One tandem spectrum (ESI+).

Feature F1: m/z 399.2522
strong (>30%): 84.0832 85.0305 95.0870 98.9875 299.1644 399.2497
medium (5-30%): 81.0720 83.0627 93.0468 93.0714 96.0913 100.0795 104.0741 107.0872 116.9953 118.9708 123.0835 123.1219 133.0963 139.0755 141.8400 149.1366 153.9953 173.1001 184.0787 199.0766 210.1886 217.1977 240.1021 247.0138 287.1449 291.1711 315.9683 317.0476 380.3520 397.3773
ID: Low-mass fragments fit 133.0963 C5H13N2O2+. No formula scored well. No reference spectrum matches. It comes off at 3.3 min.

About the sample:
Instrument: maXis
Preparation in this study: Tissue homogenized with a bead in 50% methanol (aqueous), then 3:1 dichloromethane:methanol (organic). Kinetex C8 column, water/acetonitrile with 0.1% formic acid, maXis Impact HD QTOF, positive mode, data-dependent MS/MS.
Run details: run type: pooled QC
Study: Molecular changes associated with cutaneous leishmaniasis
